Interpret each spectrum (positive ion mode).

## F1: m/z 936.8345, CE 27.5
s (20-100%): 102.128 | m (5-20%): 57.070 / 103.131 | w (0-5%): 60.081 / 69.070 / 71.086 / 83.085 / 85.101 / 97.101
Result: Best ion formula, uncertain: C61H110NO5+. The spectrum may be mixed. Observed at 24.7 min.

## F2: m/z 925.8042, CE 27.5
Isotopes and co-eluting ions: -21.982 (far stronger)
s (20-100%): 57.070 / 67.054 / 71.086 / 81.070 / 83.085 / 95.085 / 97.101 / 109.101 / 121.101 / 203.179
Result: Best ion formula, uncertain: C59H106NO6+. Observed at 24.6 min.

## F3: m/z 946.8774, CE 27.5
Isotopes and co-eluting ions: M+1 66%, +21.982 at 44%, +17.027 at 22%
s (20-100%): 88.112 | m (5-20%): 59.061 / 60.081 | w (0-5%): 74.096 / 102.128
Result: Best ion formula, uncertain: C60H116NO6+. Observed at 24.8 min.

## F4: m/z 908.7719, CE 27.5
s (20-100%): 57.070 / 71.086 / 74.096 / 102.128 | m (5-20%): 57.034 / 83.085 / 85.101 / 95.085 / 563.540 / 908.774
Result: Best ion formula, uncertain: C57H104NaO6+. The selected precursor is its M+1 isotope peak. The spectrum may be mixed. Observed at 24.7 min.

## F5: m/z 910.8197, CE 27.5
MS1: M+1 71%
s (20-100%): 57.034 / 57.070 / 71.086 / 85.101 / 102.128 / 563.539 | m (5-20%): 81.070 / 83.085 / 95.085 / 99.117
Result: Peaks explained: 85.101 C6H13+, 71.086 C5H11+, 57.070 C4H9+, 57.034 C3H5O+. Best ion formula, uncertain: C59H108NO5+. Observed at 24.7 min.

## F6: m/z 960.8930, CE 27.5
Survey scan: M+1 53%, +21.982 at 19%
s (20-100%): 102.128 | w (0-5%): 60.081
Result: Best ion formula, uncertain: C61H118NO6+. A better scan would help confirm this. Observed at 24.7 min.

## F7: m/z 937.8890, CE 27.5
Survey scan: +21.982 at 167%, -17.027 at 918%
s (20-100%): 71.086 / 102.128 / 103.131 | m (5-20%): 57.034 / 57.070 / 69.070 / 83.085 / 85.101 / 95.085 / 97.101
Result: Best ion formula, uncertain: C58H117N2O6+. Another ion of the same compound would help confirm this. Observed at 24.7 min.

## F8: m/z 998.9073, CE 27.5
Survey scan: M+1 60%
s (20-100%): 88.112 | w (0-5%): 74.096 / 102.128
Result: Best ion formula, uncertain: C64H120NO6+. Observed at 24.7 min.

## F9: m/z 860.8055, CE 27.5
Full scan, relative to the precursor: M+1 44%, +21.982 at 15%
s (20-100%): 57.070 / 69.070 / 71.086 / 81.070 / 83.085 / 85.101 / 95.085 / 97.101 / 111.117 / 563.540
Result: Fragments: 83.085 C6H11+, 71.086 C5H11+, 57.070 C4H9+. Ion C55H106NO5+, likely [M+NH4]+ of C55H102O5; structure open. Observed at 24.8 min.

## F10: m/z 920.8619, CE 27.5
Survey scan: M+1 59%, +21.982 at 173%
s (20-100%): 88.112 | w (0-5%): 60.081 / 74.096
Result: Best ion formula, uncertain: C58H114NO6+. A better scan would help confirm this. Observed at 24.8 min.

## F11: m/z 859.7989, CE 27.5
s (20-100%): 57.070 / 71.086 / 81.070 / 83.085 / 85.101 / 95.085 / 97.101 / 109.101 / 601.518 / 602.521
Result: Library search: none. No confident formula. Small ions: 95.085 C7H11+, 81.070 C6H9+, 57.070 C4H9+. Observed at 24.7 min.

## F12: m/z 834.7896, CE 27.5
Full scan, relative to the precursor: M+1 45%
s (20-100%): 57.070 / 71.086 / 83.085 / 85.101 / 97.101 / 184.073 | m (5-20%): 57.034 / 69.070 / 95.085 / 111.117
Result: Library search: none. No confident formula. Small ions: 85.101 C6H13+, 71.086 C5H11+, 57.070 C4H9+. Observed at 24.8 min.

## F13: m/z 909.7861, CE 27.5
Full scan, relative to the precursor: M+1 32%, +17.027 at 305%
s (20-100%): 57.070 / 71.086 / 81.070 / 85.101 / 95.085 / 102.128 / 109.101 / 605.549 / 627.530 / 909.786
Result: Composition C57H106NaO6+; not identified further. Another ion of the same compound would help confirm this. Observed at 24.8 min.

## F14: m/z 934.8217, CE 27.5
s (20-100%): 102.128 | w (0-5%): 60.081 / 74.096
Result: Best ion formula, uncertain: C61H108NO5+. The spectrum may be mixed. Observed at 24.7 min.

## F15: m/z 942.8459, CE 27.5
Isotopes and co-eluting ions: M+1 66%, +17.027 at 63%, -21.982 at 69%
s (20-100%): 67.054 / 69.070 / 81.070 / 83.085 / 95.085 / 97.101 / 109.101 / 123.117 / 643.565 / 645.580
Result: Best ion formula, uncertain: C60H112NO6+. Observed at 24.8 min.

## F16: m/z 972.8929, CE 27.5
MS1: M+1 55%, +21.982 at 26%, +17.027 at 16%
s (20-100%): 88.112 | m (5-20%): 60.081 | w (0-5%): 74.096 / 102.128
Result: Best ion formula, uncertain: C62H118NO6+. Observed at 24.8 min.

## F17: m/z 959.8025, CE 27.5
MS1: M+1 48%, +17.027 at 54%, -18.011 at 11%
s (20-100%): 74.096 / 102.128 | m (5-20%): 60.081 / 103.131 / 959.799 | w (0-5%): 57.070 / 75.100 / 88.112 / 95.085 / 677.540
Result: Composition C61H108NaO6+; not identified further. Another ion of the same compound would help confirm this. Some main peaks are unassigned, so the spectrum may be mixed. Observed at 24.7 min.

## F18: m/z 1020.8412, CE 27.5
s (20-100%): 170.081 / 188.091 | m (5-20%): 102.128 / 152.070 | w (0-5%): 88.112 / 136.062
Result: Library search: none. No confident formula. Small ions: 170.081 C8H12NO3+, 152.070 C8H10NO2+, 102.128 C6H16N+. Observed at 24.7 min.

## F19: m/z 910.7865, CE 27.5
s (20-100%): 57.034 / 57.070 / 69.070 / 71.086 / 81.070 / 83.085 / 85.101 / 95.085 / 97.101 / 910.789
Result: Best ion formula, uncertain: C57H106NaO6+. The spectrum may be mixed. Observed at 24.8 min.

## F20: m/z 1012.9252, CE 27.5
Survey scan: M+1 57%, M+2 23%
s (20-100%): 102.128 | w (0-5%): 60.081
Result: Best ion formula, uncertain: C65H122NO6+. Observed at 24.6 min.

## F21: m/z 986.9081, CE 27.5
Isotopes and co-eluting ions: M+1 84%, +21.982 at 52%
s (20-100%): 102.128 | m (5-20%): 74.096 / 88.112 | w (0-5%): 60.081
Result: Best ion formula, uncertain: C63H120NO6+. Observed at 24.8 min.

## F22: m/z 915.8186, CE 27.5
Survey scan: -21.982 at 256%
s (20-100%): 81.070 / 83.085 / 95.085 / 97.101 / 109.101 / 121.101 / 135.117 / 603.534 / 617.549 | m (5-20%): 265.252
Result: Best ion formula, uncertain: C58H108NO6+. Observed at 24.8 min.

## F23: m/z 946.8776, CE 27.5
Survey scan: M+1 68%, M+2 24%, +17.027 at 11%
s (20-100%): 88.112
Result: Best ion formula, uncertain: C60H116NO6+. A better scan would help confirm this. Observed at 24.6 min.

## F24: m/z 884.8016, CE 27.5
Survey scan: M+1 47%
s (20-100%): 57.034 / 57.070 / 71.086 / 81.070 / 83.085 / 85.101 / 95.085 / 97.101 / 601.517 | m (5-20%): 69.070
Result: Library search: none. No confident formula. Small ions: 85.101 C6H13+, 71.086 C5H11+, 57.070 C4H9+. Observed at 24.7 min.

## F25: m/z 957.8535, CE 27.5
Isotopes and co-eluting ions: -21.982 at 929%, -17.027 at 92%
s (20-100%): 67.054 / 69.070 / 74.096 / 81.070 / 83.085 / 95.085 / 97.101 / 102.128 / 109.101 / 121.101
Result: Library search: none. No confident formula. Small ions: 102.128 C6H16N+, 95.085 C7H11+, 74.096 C4H12N+. Observed at 24.6 min.

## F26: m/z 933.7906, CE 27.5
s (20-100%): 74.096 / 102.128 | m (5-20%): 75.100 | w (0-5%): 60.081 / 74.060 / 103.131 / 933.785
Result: Best ion formula, uncertain: C61H105O6+. Another ion of the same compound would help confirm this. Some main peaks are unassigned, so the spectrum may be mixed. The spectrum may be mixed. Observed at 24.7 min.

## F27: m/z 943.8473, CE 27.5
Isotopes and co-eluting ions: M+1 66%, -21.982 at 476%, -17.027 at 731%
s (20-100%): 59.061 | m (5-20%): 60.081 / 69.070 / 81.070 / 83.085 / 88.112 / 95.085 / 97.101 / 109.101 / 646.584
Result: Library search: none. No confident formula. Small ions: 95.085 C7H11+, 81.070 C6H9+, 59.061 C2H7N2+. Observed at 24.7 min.

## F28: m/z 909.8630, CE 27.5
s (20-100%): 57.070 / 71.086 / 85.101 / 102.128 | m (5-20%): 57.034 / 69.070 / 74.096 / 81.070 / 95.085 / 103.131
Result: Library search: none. No confident formula. Small ions: 102.128 C6H16N+, 71.086 C5H11+, 57.070 C4H9+. The spectrum may be mixed. Observed at 24.6 min.

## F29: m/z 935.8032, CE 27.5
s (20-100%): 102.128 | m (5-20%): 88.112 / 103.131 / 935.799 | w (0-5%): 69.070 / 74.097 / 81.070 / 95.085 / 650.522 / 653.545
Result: Composition C61H107O6+; not identified further. Another ion of the same compound would help confirm this. Some main peaks are unassigned, so the spectrum may be mixed. The spectrum may be mixed. Observed at 24.8 min.

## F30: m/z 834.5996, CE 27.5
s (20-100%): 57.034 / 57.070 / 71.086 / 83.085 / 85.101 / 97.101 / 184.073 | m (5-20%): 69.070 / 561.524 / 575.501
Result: Fragments: 85.101 C6H13+, 71.086 C5H11+, 57.070 C4H9+. Ion C48H85NO8P+, likely [M+H]+ of C48H84NO8P; structure open. The spectrum may be mixed. Observed at 24.8 min.

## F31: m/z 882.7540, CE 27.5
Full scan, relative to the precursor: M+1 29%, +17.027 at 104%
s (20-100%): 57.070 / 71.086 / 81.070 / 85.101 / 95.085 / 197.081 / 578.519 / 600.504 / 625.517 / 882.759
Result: Best ion formula, uncertain: C55H102NaO6+. Observed at 24.7 min.

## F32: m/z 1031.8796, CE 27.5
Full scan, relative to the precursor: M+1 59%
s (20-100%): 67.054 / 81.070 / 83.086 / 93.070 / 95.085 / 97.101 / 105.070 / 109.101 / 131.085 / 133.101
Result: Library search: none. No confident formula. Small ions: 95.085 C7H11+, 81.070 C6H9+, 67.054 C5H7+. Observed at 24.7 min.

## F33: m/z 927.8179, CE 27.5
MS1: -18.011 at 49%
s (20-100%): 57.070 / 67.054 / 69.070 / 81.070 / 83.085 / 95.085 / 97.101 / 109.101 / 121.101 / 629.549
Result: Best ion formula, uncertain: C59H108NO6+. Observed at 24.6 min.

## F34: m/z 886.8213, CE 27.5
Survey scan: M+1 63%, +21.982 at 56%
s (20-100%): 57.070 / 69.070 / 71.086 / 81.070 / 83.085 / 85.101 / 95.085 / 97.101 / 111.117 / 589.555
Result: Peaks explained: 97.101 C7H13+, 83.085 C6H11+, 69.070 C5H9+, 57.070 C4H9+. Ion C57H108NO5+, likely [M+NH4]+ of C57H104O5; structure open. Observed at 24.8 min.

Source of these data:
Mass spectrometer: Thermo Q Exactive Orbitrap
Method: positive mode
Run type: pooled QC
This injection: sample source: Heart; material: Heart; treatment: Control Diet; genotype: WT
Project: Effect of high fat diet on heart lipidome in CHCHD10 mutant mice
